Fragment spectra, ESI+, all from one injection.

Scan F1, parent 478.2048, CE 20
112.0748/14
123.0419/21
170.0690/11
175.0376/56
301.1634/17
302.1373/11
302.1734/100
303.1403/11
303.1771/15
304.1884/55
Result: Mass differences fit C6H8O6 to 302.1734. Ion formula probably C24H32NO9+. (p = 0.57). Retention time: 9.7 min.

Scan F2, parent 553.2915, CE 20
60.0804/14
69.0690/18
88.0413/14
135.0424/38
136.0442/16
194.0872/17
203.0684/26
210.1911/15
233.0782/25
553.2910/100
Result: Low-mass fragments fit 69.0690 C5H9+, 60.0804 C3H10N+. No confident formula. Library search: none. Retention time: 9.7 min.

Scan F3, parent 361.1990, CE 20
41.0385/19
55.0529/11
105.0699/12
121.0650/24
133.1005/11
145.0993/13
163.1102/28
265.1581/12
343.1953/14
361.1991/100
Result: The ion is C21H29O5+. Retention time: 9.7 min.

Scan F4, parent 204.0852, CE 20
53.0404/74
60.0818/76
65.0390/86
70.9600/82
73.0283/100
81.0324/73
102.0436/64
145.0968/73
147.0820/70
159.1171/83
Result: Low-mass fragments fit 73.0283 C3H5O2+, 65.0390 C5H5+. No confident formula. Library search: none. Retention time: 9.7 min.

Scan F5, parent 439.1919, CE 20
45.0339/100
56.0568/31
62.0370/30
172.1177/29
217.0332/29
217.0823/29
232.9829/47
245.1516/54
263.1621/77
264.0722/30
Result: Ion formula probably C20H32NaO9+. Retention time: 9.7 min.

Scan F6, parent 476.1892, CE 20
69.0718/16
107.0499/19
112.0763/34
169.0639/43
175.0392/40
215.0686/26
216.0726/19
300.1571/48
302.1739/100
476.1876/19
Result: Mass differences fit C6H8O6 to 300.1571. No confident formula. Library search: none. Retention time: 9.7 min.

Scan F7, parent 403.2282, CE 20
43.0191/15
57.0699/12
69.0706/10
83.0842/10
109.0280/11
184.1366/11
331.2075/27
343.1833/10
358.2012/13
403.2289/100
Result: Low-mass fragments fit 109.0280 C6H5O2+, 57.0699 C4H9+. No confident formula. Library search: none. Retention time: 9.7 min.

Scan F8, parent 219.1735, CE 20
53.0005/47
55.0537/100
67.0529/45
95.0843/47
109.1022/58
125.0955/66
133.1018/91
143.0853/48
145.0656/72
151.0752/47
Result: Assigned ions: 125.0955 C8H13O+, 55.0537 C4H7+. The ion is C15H23O+. Retention time: 9.7 min.

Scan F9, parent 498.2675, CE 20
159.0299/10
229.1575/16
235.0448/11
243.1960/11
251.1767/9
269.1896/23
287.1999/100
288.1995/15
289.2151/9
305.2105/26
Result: C25H40NO9+; most likely C25H36O9 as [M+NH4]+. No structure assigned. (p = 0.76). Retention time: 9.7 min.

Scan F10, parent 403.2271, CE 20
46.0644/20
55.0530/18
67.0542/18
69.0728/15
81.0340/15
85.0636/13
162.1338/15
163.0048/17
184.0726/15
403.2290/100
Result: Low-mass fragments fit 67.0542 C5H7+, 46.0644 C2H8N+. No confident formula. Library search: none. Retention time: 9.7 min.

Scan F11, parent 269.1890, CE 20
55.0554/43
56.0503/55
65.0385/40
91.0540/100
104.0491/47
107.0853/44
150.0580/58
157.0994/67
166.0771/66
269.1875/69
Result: Main product ions: 107.0853 C8H11+, 91.0540 C7H7+, 65.0385 C5H5+. Ion formula probably C19H25O+. Much of the strong signal is not assigned to this ion. The spectrum may be mixed. Retention time: 9.7 min.

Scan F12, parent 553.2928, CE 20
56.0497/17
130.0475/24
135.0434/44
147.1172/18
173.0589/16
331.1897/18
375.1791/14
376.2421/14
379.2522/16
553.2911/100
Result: Low-mass fragments fit 56.0497 C3H6N+. No confident formula. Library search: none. Retention time: 9.7 min.

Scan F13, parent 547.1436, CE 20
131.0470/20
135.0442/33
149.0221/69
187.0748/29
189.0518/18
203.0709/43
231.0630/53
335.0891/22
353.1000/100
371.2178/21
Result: Ion formula probably C26H27O13+. A better scan would help confirm this. Retention time: 9.7 min.

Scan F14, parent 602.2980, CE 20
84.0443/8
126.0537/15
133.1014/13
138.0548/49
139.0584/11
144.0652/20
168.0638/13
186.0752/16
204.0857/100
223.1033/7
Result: Ion formula probably C29H48NO10S+. (p = 0.61). Retention time: 9.7 min.

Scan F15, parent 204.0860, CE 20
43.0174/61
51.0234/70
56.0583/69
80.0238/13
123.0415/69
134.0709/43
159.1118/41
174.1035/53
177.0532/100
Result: Low-mass fragments fit 134.0709 C7H8N3+, 80.0238 C3H2N3+, 43.0174 C2H3O+. No confident formula. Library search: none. Retention time: 9.7 min.

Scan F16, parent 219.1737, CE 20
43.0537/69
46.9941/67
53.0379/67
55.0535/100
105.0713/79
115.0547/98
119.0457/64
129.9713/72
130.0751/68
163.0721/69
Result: Fragment formulas: 115.0547 C9H7+, 55.0535 C4H7+. Ion formula probably C15H23O+. Retention time: 9.7 min.

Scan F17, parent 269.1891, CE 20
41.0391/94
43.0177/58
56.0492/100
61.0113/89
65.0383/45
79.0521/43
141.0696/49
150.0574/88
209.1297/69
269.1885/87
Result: Ion formula probably C19H25O+. This ion alone may not settle the call. Much of the strong signal is not assigned to this ion. Retention time: 9.7 min.

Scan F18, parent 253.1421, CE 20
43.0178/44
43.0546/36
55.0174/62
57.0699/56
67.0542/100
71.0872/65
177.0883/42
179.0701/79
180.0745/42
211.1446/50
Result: Peaks explained: 179.0701 C10H11O3+, 67.0542 C5H7+, 57.0699 C4H9+, 55.0174 C3H3O+. Ion formula probably C14H21O4+. (p = 0.57) The spectrum may be mixed. Retention time: 9.7 min.

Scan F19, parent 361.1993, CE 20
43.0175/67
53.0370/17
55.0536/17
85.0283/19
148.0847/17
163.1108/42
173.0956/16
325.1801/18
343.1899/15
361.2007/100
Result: Mass differences fit H2O to 343.1899. The ion is C21H29O5+. Retention time: 9.6 min.

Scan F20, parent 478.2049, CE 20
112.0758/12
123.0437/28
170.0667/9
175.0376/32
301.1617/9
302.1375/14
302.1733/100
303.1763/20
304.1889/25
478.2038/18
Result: Mass differences fit C6H8O6 to 302.1733. Fragment formulas: 302.1733 C18H24NO3+, 175.0376 C10H7O3+. Ion formula probably C24H32NO9+. (p = 0.58). Retention time: 9.7 min.

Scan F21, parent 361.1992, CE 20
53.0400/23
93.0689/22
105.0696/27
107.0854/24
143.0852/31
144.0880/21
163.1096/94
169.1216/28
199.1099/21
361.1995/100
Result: The ion is C21H29O5+. Retention time: 9.7 min.

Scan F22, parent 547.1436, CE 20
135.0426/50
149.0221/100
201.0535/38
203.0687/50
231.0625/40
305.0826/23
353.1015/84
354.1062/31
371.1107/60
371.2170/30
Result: Ion formula probably C26H27O13+. A better scan would help confirm this. (p = 0.87). Retention time: 9.7 min.

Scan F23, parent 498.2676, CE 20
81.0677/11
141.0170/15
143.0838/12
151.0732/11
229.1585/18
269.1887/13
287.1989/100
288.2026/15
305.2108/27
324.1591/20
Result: C25H40NO9+; most likely C25H36O9 as [M+NH4]+. No structure assigned. (p = 0.80). Retention time: 9.7 min.
Candidates for C25H36O9 [M+NH4]+, with the chance of each: 11-Oxo-androsterone glucuronide, CC12CC(=O)C3C(CCC4CC(OC5OC(C(=O)O)C(O)C(O)C5O)CCC43C)C1CCC2=O: 0.32 | CC12C=CC(=O)CC1CCC1(O)C2CCC2(C)C(OC3OC(C(=O)O)C(O)C(O)C3O)CCC21: 0.05 | CC12CC(=O)C3C(CCC4CC(OC(=O)C(O)C(O)C(O)C(O)C=O)CCC43C)C1CCC2=O: 0.04 | none of these: 0.59

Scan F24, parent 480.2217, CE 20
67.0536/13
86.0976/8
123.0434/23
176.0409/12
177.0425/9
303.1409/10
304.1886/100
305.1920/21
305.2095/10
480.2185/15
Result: Ion formula probably C24H34NO9+. A better scan would help confirm this. (p = 0.78). Retention time: 9.7 min.

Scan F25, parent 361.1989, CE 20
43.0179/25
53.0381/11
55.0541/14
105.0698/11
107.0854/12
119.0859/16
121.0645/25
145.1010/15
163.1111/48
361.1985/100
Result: [M+H]+ of C21H28O5; probably Cortisone, CC12CCC(=O)C=C1CCC1C2C(=O)CC2(C)C1CCC2(O)C(=O)CO or a near isomer. (p = 0.80). Retention time: 9.7 min.
Candidates for C21H28O5 [M+H]+, with the chance of each: Cortisone, CC12CCC(=O)C=C1CCC1C2C(=O)CC2(C)C1CCC2(O)C(=O)CO: 0.45 | CC12CCC(=O)C=C1CCC1C2C(O)CC2(C)C1CC1OC12C(=O)CO: 0.10 | aldosterone hemiacetal, CC12CCC(=O)C=C1CCC1C2C2CC3(C(O)O2)C(C(=O)CO)CCC13: 0.06 | Aldosterone, CC12CCC(=O)C=C1CCC1C2C(O)CC2(C=O)C(C(=O)CO)CCC12: 0.05 | CC(=O)C1(O)C(O)CC2C3CCC4=CC(=O)CCC4(C)C3C(=O)CC21C (in silico): 0.03 | none of these: 0.31

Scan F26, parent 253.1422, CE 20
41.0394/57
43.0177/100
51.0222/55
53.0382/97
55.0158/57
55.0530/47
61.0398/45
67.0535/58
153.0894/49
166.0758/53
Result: Ion formula probably C14H21O4+. Retention time: 9.7 min.

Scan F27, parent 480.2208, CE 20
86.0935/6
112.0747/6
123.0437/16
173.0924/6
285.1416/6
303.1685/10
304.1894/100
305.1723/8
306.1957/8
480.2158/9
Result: Mass differences fit C6H8O6 to 304.1894. Ion formula probably C24H34NO9+. (p = 0.54). Retention time: 9.7 min.

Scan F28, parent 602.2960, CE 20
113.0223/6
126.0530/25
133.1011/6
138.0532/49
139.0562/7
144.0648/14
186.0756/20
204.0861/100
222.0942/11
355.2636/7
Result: Low-mass fragments fit 144.0648 C6H10NO3+, 133.1011 C10H13+, 113.0223 C5H5O3+. No confident formula. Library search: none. Retention time: 9.7 min.

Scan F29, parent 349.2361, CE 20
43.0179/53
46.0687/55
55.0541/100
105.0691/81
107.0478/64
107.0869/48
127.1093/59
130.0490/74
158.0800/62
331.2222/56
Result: Fragment formulas: 107.0478 C7H7O+, 105.0691 C8H9+, 55.0541 C4H7+. The ion is C21H33O4+. Retention time: 9.7 min.

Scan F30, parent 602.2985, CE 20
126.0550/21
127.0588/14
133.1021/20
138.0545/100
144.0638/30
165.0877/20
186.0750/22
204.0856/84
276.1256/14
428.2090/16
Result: Low-mass fragments fit 138.0545 C7H8NO2+, 126.0550 C6H8NO2+. No confident formula. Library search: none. Retention time: 9.7 min.

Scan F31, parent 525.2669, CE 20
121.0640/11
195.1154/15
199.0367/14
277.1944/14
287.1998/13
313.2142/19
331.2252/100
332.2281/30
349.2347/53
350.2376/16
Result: Mass differences fit C6H8O6 to 349.2347. Main product ions: 349.2347 C21H33O4+, 331.2252 C21H31O3+, 313.2142 C21H29O2+, 195.1154 C15H15+. Ion formula probably C27H41O10+. (p = 0.81). Retention time: 9.7 min.

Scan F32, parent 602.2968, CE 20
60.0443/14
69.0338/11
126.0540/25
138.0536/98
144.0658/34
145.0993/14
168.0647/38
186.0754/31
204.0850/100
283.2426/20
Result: Low-mass fragments fit 168.0647 C8H10NO3+, 69.0338 C4H5O+, 60.0443 C2H6NO+. No confident formula. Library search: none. Retention time: 9.7 min.

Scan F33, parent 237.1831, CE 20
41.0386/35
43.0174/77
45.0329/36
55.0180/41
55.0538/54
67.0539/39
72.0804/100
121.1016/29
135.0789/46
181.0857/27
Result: The ion is C15H25O2+. A better scan would help confirm this. (p = 0.97). Retention time: 9.7 min.

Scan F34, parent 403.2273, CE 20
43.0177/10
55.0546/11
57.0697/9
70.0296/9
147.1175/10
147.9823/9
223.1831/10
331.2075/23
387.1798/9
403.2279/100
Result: Low-mass fragments fit 57.0697 C4H9+, 55.0546 C4H7+, 43.0177 C2H3O+. No confident formula. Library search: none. Retention time: 9.7 min.

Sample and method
Sample origin: Homo sapiens
Instrument: Bruker TIMS tof MS
Study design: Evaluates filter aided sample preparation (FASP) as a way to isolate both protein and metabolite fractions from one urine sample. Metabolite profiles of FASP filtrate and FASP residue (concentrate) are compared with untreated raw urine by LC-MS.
Extract: FASP residue (concentrate)
Material: urine
Sample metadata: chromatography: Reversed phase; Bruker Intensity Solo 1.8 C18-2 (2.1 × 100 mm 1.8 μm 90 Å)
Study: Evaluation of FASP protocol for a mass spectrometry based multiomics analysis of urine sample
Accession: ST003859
